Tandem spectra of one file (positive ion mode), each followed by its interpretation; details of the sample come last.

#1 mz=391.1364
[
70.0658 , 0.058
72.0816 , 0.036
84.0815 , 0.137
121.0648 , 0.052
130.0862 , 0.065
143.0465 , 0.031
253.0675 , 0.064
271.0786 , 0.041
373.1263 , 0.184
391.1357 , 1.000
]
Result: Neutral losses: H2O to 373.1263. Small ions: 130.0862 C6H12NO2+, 121.0648 C8H9O+, 84.0815 C5H10N+, 70.0658 C4H8N+. Elutes at 2.6 min.

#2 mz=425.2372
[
70.0658 , 0.107 C4H8N+
86.0970 , 0.099 C5H12N+
120.0813 , 0.096 C8H10N+
129.1021 , 0.088 C6H13N2O+
136.0756 , 0.087 C8H10NO+
152.0317 , 0.095 C5H7NNaO3+
268.1266 , 0.106 C10H19N3NaO4+
294.1413 , 0.091
312.1527 , 0.646 C12H23N3NaO5+
425.2399 , 1.000 C18H34N4NaO6+ precursor
]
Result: C18H34N4NaO6+; most likely C18H34N4O6 as [M+Na]+. No structure assigned. This ion alone may not settle the call. (p = 0.85). Elutes at 2.6 min.

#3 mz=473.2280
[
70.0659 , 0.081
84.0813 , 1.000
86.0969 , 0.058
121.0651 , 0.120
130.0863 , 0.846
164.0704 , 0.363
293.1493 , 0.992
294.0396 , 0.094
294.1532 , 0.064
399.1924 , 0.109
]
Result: Tentative formulas, best first: C25H33N2O7+, score 0.73. If C25H33N2O7+: fragments: 399.1924 C22H27N2O5+, 293.1493 C15H21N2O4+, 164.0704 C9H10NO2+, 130.0863 C6H12NO2+, 121.0651 C8H9O+, 86.0969 C5H12N+, 84.0813 C5H10N+, 70.0659 C4H8N+. Elutes at 2.6 min.

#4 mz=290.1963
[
60.0452 , 1.000 C2H6NO+
84.0812 , 0.143 C5H10N+
99.0445 , 0.269 C5H7O2+
99.0806 , 0.104 C6H11O+
103.0502 , 0.106
117.0549 , 0.190 C5H9O3+
119.0854 , 0.101 C9H11+
176.0921 , 0.138 C7H14NO4+
227.1181 , 0.108
290.1978 , 0.378 C14H28NO5+ precursor
]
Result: Tentative composition C14H28NO5+. (p = 0.74). Elutes at 2.7 min.
Chance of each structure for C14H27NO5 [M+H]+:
3-amino-9-methyl-7,8-dipropoxy-1,5-dioxonan-2-one, CCCOC1COCC(N)C(=O)OC(C)C1OCCC: 0.19
CC(=O)NC1(C)C(C)(C)OC(C)(CO)C(C)(O)C1(C)O: 0.05
CC(=O)NC1C(C(C)C)OC(CO)C(O)C1OC(C)C: 0.04
not listed: 0.72

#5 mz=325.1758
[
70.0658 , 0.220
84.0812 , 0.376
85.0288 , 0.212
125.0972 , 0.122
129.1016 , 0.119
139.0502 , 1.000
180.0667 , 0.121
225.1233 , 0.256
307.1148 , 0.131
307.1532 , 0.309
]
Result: Small ions: 139.0502 C6H7N2O2+, 85.0288 C4H5O2+, 84.0812 C5H10N+, 70.0658 C4H8N+. Elutes at 2.5 min.

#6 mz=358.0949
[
103.0213 , 0.195 C4H7OS+
138.0549 , 0.151 C7H8NO2+
149.0267 , 0.396 C5H9O3S+
180.0656 , 0.245 C9H10NO3+
198.0215 , 0.158 C8H8NO3S+
252.0332 , 0.189 C11H10NO4S+
254.0481 , 0.184 C11H12NO4S+
282.0426 , 0.142 C12H12NO5S+ (C3H8O2 lost)
284.0583 , 1.000 C12H14NO5S+ (C3H6O2 lost)
326.0691 , 0.283 C14H16NO6S+ (CH4O lost)
]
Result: C15H20NO7S+; most likely C15H19NO7S as [M+H]+. No structure assigned. (p = 0.76). Elutes at 2.6 min.

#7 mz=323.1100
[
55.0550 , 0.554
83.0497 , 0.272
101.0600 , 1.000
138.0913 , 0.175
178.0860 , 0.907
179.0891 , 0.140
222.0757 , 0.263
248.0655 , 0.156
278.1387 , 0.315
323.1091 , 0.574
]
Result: Small ions: 138.0913 C8H12NO+, 101.0600 C5H9O2+, 83.0497 C5H7O+. Elutes at 2.8 min.

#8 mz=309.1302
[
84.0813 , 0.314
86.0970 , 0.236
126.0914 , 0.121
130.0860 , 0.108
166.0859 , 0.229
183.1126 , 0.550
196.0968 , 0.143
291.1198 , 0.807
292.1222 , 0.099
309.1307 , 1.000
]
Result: Neutral losses: H2O to 291.1198. Small ions: 130.0860 C6H12NO2+, 86.0970 C5H12N+, 84.0813 C5H10N+. Tentative formulas, best first: C11H21N2O8+, score 0.12; C12H25N2O3S2+, score 0.11. Elutes at 2.7 min.

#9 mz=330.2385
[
70.0657 , 0.057 C4H8N+
72.0814 , 1.000 C4H10N+
86.0970 , 0.129 C5H12N+
121.0650 , 0.061 C8H9O+
132.0770 , 0.053 C4H10N3O2+
171.1489 , 0.731 C9H19N2O+
199.1443 , 0.270 C10H19N2O2+
231.1701 , 0.065 C11H23N2O3+ (C5H9NO lost)
270.1807 , 0.752 C13H24N3O3+ (C3H8O lost)
271.1843 , 0.050
]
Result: C16H32N3O4+; most likely C16H31N3O4 as [M+H]+. No structure assigned. (p = 0.94). Elutes at 2.5 min.
Chance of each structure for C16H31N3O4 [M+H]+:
Val-Val-Leu, CC(C)CC(NC(=O)C(NC(=O)C(N)C(C)C)C(C)C)C(=O)O: 0.29
Val-Val-Ile, CCC(C)C(NC(=O)C(NC(=O)C(N)C(C)C)C(C)C)C(=O)O: 0.18
not listed: 0.53

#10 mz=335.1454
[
70.0658 , 0.039 C4H8N+
84.0813 , 0.039 C5H10N+
85.0401 , 0.029 C3H5N2O+
86.0969 , 0.052 C5H12N+
115.0575 , 0.034 C6H11S+
121.0646 , 0.030 C8H9O+
166.0861 , 0.032 C9H12NO2+
247.0866 , 0.031
285.1238 , 0.104
335.1467 , 1.000 C14H27N2O3S2+ precursor
]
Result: Tentative composition C14H27N2O3S2+. The call may need more than this one scan. (p = 0.55). Elutes at 2.8 min.
Chance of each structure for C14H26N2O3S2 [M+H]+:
Lipoyllysine, NC(CCCCNC(=O)CCCCC1CCSS1)C(=O)O: 0.34
6-amino-2-[5-(dithiolan-3-yl)pentanoylamino]hexanoic acid, NCCCCC(NC(=O)CCCCC1CCSS1)C(=O)O: 0.03
not listed: 0.63

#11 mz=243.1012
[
86.0970 , 0.059
91.0548 , 0.049 C7H7+ benzyl/tropylium
107.0495 , 0.210 C7H7O+ hydroxybenzyl
123.0442 , 0.288 C7H7O2+
133.0648 , 1.000 C9H9O+
149.0597 , 0.813 C9H9O2+ (C6H6O lost)
160.1123 , 0.055
187.1230 , 0.165
215.1183 , 0.123
243.1009 , 0.153 C15H15O3+ precursor
]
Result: Likely Equol, Oc1ccc(C2COc3cc(O)ccc3C2)cc1 (C15H14O3, [M+H]+). Class: Isoflavonoids. (p = 0.78). Elutes at 2.8 min.
Chance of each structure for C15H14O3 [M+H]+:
Equol, Oc1ccc(C2COc3cc(O)ccc3C2)cc1: 0.78
7,4'-Dihydroxyflavan, Oc1ccc(C2CCc3ccc(O)cc3O2)cc1: 0.04
not listed: 0.18

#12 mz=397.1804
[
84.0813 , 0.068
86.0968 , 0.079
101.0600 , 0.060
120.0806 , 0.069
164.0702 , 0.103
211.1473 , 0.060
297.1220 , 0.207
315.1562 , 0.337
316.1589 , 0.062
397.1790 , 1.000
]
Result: Small ions: 120.0806 C8H10N+, 101.0600 C5H9O2+, 86.0968 C5H12N+, 84.0813 C5H10N+. Elutes at 2.7 min.

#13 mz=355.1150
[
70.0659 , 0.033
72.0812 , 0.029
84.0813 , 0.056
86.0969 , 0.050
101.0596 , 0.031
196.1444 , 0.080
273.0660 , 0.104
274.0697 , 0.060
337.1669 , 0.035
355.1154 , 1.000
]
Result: Small ions: 101.0596 C5H9O2+, 86.0969 C5H12N+, 84.0813 C5H10N+, 72.0812 C4H10N+. Elutes at 2.7 min.

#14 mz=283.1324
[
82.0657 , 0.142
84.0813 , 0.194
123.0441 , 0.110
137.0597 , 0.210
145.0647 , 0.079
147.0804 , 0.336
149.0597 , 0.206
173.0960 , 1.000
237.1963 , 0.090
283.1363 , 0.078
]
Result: Small ions: 123.0441 C7H7O2+, 84.0813 C5H10N+, 82.0657 C5H8N+. Elutes at 2.6 min.

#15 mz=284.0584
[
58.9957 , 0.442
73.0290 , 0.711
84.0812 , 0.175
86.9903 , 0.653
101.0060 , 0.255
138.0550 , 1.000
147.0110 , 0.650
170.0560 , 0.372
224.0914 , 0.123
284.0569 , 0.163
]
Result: Tentative formulas, best first: C12H14NO5S+, score 0.81. The first would be C12H13NO5S as [M+H]+. If C12H14NO5S+: peaks explained: 224.0914 C11H14NO4+, 147.0110 C5H7O3S+, 138.0550 C7H8NO2+, 101.0060 C4H5OS+, 86.9903 C3H3OS+, 84.0812 C5H10N+, 73.0290 C3H5O2+, 58.9957 C2H3S+. Elutes at 2.7 min.

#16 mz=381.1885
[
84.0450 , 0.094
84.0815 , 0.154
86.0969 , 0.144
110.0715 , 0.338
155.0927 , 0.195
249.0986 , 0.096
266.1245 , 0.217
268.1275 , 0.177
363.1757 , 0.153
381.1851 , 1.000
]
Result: Small ions: 155.0927 C6H11N4O+, 110.0715 C5H8N3+, 86.0969 C5H12N+, 84.0450 C4H6NO+. Tentative formulas, best first: C16H25N6O5+, score 0.16. Elutes at 2.6 min.

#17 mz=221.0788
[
107.0498 , 0.081 C7H7O+
133.1010 , 0.103
136.0744 , 0.090
137.0598 , 0.080 C8H9O2+ (C2H5NaO2 lost)
147.0806 , 0.117 C10H11O+ (H3NaO3 lost)
157.1010 , 0.101
175.0755 , 0.101
175.1100 , 0.081
193.0856 , 0.134
221.0783 , 1.000 C10H14NaO4+ precursor
]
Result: Tentative composition C10H14NaO4+. This scan alone may not settle the call. (p = 0.75). Elutes at 2.7 min.
Chance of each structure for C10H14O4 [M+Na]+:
Guaifenesin, COc1ccccc1OCC(O)CO: 0.11
not listed: 0.89

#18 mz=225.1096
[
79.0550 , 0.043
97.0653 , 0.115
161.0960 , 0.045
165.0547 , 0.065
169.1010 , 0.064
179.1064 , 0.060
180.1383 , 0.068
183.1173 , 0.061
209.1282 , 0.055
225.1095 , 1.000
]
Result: Small ions: 97.0653 C6H9O+. Elutes at 2.6 min.

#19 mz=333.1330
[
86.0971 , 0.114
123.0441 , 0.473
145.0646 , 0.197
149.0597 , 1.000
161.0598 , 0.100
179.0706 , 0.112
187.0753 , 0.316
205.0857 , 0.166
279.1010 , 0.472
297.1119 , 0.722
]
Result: Neutral losses: 2 H2O to 297.1119, 3 H2O to 279.1010, C6H10O4 to 187.0753. Small ions: 145.0646 C10H9O+, 123.0441 C7H7O2+, 86.0971 C5H12N+. Elutes at 2.7 min.

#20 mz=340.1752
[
60.0816 , 0.116 C3H10N+
85.0289 , 1.000 C4H5O2+
105.0702 , 0.205 C8H9+
133.0648 , 0.469 C9H9O+
139.0501 , 0.103
144.1017 , 0.092 C7H14NO2+
161.0598 , 0.138 C10H9O2+
263.0910 , 0.081 C14H15O5+ (C3H11NO lost)
281.1013 , 0.151
340.1760 , 0.719 C17H26NO6+ precursor
]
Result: Tentatively the lipid CAR 10:4;O2 (C17H25NO6, [M+H]+). (p = 0.52). Elutes at 2.7 min.

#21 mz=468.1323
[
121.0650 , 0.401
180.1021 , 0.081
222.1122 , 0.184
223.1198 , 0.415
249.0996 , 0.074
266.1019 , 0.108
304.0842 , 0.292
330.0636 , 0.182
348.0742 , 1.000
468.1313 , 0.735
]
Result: Small ions: 121.0650 C8H9O+. Elutes at 2.7 min.

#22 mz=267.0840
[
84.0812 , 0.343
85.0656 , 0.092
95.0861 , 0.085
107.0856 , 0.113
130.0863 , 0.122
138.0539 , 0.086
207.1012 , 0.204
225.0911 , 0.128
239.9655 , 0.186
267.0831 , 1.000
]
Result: Small ions: 130.0863 C6H12NO2+, 107.0856 C8H11+, 95.0861 C7H11+, 84.0812 C5H10N+. Elutes at 2.8 min.

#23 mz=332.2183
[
60.0451 , 0.049 C2H6NO+
84.0814 , 0.042 C5H10N+
85.0402 , 0.057 C3H5N2O+
86.0969 , 0.482 C5H12N+
87.0557 , 0.073 C3H7N2O+
130.0864 , 0.049 C6H12NO2+
132.1021 , 0.066 C6H14NO2+
173.1284 , 1.000 C8H17N2O2+
174.1321 , 0.053
201.1232 , 0.219 C9H17N2O3+
]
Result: [M+H]+ of C15H29N3O5; a weak lead is Ser-Ile-Leu, CCC(C)C(NC(=O)C(N)CO)C(=O)NC(CC(C)C)C(=O)O or something close to it. Class: Carboxylic acids and derivatives. (p = 0.51). Elutes at 2.7 min.
Chance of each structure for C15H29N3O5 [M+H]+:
Ser-Ile-Ile, CCC(C)C(NC(=O)C(NC(=O)C(N)CO)C(C)CC)C(=O)O: 0.16
Ser-Ile-Leu, CCC(C)C(NC(=O)C(N)CO)C(=O)NC(CC(C)C)C(=O)O: 0.10
Ser-Leu-Leu, CC(C)CC(NC(=O)C(CC(C)C)NC(=O)C(N)CO)C(=O)O: 0.04
Ser-Leu-Ile, CCC(C)C(NC(=O)C(CC(C)C)NC(=O)C(N)CO)C(=O)O: 0.04
not listed: 0.66

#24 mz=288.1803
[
84.0812 , 0.286 C5H10N+
85.0402 , 0.310
95.0860 , 0.122 C7H11+
101.0601 , 0.106 C5H9O2+
107.0854 , 0.100 C8H11+
128.0708 , 1.000 C6H10NO2+
145.1011 , 0.113 C11H13+
156.0651 , 0.626 C7H10NO3+
174.0762 , 0.600 C7H12NO4+
242.1751 , 0.100 C13H24NO3+ (CH2O2 lost)
]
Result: C14H26NO5+; most likely C14H25NO5 as [M+H]+. No structure assigned. (p = 0.77). Elutes at 2.8 min.
Chance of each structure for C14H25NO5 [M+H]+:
CC(C)(C)OC(=O)N1CCCC(C(=O)OCCCO)C1 (in silico): 0.12
O=C(OCCCCCCCO)C1CCCN(C(=O)O)C1 (in silico): 0.04
not listed: 0.84

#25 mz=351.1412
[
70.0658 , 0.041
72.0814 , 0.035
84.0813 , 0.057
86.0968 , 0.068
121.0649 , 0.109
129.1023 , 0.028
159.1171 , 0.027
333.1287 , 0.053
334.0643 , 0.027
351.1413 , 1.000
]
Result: Tentative formulas, best first: C14H19N6O5+, score 0.67. The first would be C14H18N6O5 as [M+H]+. If C14H19N6O5+: assigned ions: 129.1023 C6H13N2O+, 121.0649 C8H9O+, 86.0968 C5H12N+, 84.0813 C5H10N+, 72.0814 C4H10N+, 70.0658 C4H8N+. Elutes at 2.6 min.

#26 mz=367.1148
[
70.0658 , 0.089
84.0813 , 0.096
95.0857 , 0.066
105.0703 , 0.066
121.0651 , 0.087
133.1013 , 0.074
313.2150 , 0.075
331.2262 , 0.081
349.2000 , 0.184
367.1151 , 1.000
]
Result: Small ions: 133.1013 C10H13+, 121.0651 C8H9O+, 105.0703 C8H9+, 95.0857 C7H11+, 84.0813 C5H10N+, 70.0658 C4H8N+. Elutes at 2.8 min.

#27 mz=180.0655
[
105.0702 , 0.021 C8H9+ (CHNO3 lost)
107.0859 , 0.028
119.0859 , 0.028
133.1013 , 0.031
135.0806 , 0.036
138.0916 , 0.025
151.0628 , 0.063 C8H9NO2+•
152.0706 , 0.220 C8H10NO2+ (CO lost)
163.0871 , 0.032
180.0654 , 1.000 C9H10NO3+ precursor
]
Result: Tentative composition C9H10NO3+. This ion alone may not settle the call. (p = 0.81). Elutes at 2.6 min.

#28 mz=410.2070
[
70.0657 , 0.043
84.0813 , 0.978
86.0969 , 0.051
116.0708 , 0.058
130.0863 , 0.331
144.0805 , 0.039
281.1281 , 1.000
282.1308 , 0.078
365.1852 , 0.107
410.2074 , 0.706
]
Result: Neutral losses: CH3NO to 365.1852. Tentative formulas, best first: C23H28N3O4+, score 0.78. The first would be C23H27N3O4 as [M+H]+. If C23H28N3O4+: fragments: 365.1852 C22H25N2O3+, 281.1281 C17H17N2O2+, 130.0863 C6H12NO2+, 116.0708 C5H10NO2+, 86.0969 C5H12N+, 84.0813 C5H10N+, 70.0657 C4H8N+. Elutes at 2.8 min.

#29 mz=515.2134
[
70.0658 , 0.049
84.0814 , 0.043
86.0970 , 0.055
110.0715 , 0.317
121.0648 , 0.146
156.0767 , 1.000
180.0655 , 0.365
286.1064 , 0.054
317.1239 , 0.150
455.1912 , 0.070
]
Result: Small ions: 156.0767 C6H10N3O2+, 121.0648 C8H9O+, 110.0715 C5H8N3+, 86.0970 C5H12N+. Tentative formulas, best first: C25H31N4O8+, score 0.23. Elutes at 2.8 min.

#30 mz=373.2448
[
83.0608 , 0.194 C4H7N2+
84.0449 , 0.180 C4H6NO+
86.0969 , 0.982 C5H12N+
129.0658 , 0.309 C5H9N2O2+
132.1019 , 0.832 C6H14NO2+
196.1443 , 1.000 C10H18N3O+
197.1284 , 0.772 C10H17N2O2+
214.1546 , 0.397 C10H20N3O2+
224.1390 , 0.250 C11H18N3O2+
355.2336 , 0.346 C17H31N4O4+ (H2O lost)
]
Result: [M+H]+ of C17H32N4O5; a weak lead is Gln-Leu-Ile, CCC(C)C(NC(=O)C(CC(C)C)NC(=O)C(N)CCC(N)=O)C(=O)O or something close to it. (p = 0.52). Elutes at 2.5 min.
Chance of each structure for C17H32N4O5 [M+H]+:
Gln-Ile-Leu, CCC(C)C(NC(=O)C(N)CCC(N)=O)C(=O)NC(CC(C)C)C(=O)O: 0.08
Gln-Leu-Ile, CCC(C)C(NC(=O)C(CC(C)C)NC(=O)C(N)CCC(N)=O)C(=O)O: 0.05
Gln-Leu-Leu, CC(C)CC(NC(=O)C(CC(C)C)NC(=O)C(N)CCC(N)=O)C(=O)O: 0.05
not listed: 0.82

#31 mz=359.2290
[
70.0658 , 0.113 C4H8N+
84.0812 , 0.086 C5H10N+
85.0402 , 0.087 C3H5N2O+
86.0969 , 0.848 C5H12N+
141.1027 , 0.168 C7H13N2O+
155.1179 , 0.198 C8H15N2O+
180.0653 , 0.079 C9H10NO3+
183.1125 , 0.242 C9H15N2O2+
200.1392 , 1.000 C9H18N3O2+
228.1345 , 0.220 C10H18N3O3+
]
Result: [M+H]+ of C16H30N4O5; a weak lead is Asn-Leu-Ile, CCC(C)C(NC(=O)C(CC(C)C)NC(=O)C(N)CC(N)=O)C(=O)O or something close to it. Class: Polypeptides. (p = 0.51). Elutes at 2.6 min.
Chance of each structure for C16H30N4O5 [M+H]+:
Asn-Ile-Ile, CCC(C)C(NC(=O)C(NC(=O)C(N)CC(N)=O)C(C)CC)C(=O)O: 0.10
Asn-Ile-Leu, CCC(C)C(NC(=O)C(N)CC(N)=O)C(=O)NC(CC(C)C)C(=O)O: 0.04
Asn-Leu-Ile, CCC(C)C(NC(=O)C(CC(C)C)NC(=O)C(N)CC(N)=O)C(=O)O: 0.04
not listed: 0.82

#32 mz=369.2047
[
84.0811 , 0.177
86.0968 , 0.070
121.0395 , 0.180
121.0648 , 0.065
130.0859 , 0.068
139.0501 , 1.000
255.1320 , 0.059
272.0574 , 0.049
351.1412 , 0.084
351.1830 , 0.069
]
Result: Small ions: 139.0501 C6H7N2O2+, 121.0648 C8H9O+, 86.0968 C5H12N+, 84.0811 C5H10N+. Elutes at 2.7 min.

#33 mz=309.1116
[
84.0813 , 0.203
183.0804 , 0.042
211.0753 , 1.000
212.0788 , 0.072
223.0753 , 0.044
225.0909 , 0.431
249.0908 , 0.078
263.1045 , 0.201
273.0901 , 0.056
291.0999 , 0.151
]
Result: Small ions: 84.0813 C5H10N+. Tentative formulas, best first: C11H21N2O6S+, score 0.20. Elutes at 2.8 min.

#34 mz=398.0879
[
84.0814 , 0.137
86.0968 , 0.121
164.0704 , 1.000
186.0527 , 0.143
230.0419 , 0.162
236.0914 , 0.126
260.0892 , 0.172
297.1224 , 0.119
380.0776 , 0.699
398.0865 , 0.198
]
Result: Neutral losses: H2O to 380.0776. Tentative formulas, best first: C15H21NNaO8S+, score 0.68. The first would be C15H21NO8S as [M+Na]+. If C15H21NNaO8S+: peaks explained: 380.0776 C15H19NNaO7S+, 260.0892 C12H15NNaO4+, 236.0914 C12H14NO4+, 230.0419 C10H9NNaO4+, 186.0527 C9H9NNaO2+, 164.0704 C9H10NO2+, 86.0968 C5H12N+, 84.0814 C5H10N+. Elutes at 2.7 min.

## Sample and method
Organism: Rattus norvegicus
MS platform: Q Exactive
Strain: Sprague Dawley
Latitude and longitude as deposited: 42.06 N, 87.67 W
Time: time point 2
Method: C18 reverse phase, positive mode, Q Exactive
Material: feces
Extract: methanol-water methanol-water (1:1)
Treatment: prebiotic diet (GOS and polydextrose)
Study: ONR Primary - Stool and Plasma
Repository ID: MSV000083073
